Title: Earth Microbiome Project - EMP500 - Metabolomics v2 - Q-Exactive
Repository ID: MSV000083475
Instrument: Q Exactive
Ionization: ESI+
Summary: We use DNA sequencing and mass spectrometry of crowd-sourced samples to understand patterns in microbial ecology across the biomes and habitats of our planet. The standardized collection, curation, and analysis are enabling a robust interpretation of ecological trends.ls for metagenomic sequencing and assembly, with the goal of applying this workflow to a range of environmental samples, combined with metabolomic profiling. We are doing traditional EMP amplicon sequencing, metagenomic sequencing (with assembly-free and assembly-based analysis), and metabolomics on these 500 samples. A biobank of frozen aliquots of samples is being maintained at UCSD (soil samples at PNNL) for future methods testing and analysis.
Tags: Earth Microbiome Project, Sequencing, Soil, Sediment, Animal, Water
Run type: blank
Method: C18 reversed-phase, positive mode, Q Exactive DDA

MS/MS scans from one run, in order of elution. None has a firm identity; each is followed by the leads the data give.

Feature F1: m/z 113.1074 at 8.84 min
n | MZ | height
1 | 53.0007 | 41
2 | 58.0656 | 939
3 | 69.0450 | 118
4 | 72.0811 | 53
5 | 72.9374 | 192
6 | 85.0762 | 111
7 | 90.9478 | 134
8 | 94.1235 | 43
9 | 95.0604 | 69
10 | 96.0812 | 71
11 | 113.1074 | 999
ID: Ion C6H13N2+, likely [M+H]+ of C6H12N2; structure open. (p = 0.72).
Peaks:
  58.0656 = C3H8N+ (C3H5N lost)
  69.0450 = C3H5N2+ (C3H8 lost)
  72.0811 = C4H10N+ (C2H3N lost)
  85.0762 = C4H9N2+ (C2H4 lost)
  96.0812 = C6H10N+ (NH3 lost)
  113.1074 = C6H13N2+ (precursor)

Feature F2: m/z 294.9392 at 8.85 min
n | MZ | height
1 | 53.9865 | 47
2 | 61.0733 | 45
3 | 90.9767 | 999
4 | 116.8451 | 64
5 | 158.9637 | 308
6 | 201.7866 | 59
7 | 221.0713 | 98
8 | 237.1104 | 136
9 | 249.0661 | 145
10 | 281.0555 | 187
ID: Likely inorganic or metal-containing ion. This scan alone may not settle the call. (p = 0.77)

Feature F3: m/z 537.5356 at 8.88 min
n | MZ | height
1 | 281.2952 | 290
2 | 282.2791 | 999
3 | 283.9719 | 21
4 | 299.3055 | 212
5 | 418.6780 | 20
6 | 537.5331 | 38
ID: Likely N-[2-(hexadecanoylamino)ethyl]hexadecanamide, CCCCCCCCCCCCCCCC(=O)NCCNC(=O)CCCCCCCCCCCCCCC or a close isomer (C34H68N2O2, [M+H]+). Class: Fatty Acyls. (p = 0.73).
Ranked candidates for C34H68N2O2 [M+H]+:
  N-[2-(hexadecanoylamino)ethyl]hexadecanamide, CCCCCCCCCCCCCCCC(=O)NCCNC(=O)CCCCCCCCCCCCCCC: 73%
  2-hexyl-N-[2-(2-hexyldecanoylamino)ethyl]decanamide, CCCCCCCCC(CCCCCC)C(=O)NCCNC(=O)C(CCCCCC)CCCCCCCC: 4%
  something else: 23%
Peaks:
  281.2952 = C18H37N2+
  282.2791 = C18H36NO+
  299.3055 = C18H39N2O+
  537.5331 = C34H69N2O2+ (precursor)

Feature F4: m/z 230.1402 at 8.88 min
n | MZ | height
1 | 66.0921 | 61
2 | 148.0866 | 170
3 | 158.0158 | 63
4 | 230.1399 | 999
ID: Ion C12H16N5+, likely [M+H]+ of C12H15N5; structure open. This scan alone may not settle the call. (p = 0.79).
Peaks:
  148.0866 = C8H10N3+ (C4H6N2 lost)
  230.1399 = C12H16N5+ (precursor)

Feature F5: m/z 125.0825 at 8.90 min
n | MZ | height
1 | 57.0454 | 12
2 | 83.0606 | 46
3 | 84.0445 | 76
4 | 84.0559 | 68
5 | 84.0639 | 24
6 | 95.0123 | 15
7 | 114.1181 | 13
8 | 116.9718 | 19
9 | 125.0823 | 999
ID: By mass alone: 84.0559 C3H6N3+, 84.0445 C4H6NO+, 83.0606 C4H7N2+, 57.0454 C2H5N2+. No confident formula. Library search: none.

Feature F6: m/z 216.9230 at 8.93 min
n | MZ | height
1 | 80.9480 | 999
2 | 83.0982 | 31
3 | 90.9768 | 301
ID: Probably not a sample metabolite as such: salt cluster ion, C2H2O4ClNa4+. This scan alone may not settle the call. (p = 0.95)

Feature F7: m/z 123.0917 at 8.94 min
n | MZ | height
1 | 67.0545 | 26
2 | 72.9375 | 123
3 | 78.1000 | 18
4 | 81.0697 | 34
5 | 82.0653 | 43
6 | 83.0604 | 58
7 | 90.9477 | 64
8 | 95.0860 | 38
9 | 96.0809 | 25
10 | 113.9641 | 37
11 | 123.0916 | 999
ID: Composition C7H11N2+; not identified further.

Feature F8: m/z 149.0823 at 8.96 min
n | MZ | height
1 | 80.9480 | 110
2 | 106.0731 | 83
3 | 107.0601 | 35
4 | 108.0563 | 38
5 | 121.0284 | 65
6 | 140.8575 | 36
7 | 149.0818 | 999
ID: Composition C7H9N4+; not identified further. This scan alone may not settle the call.
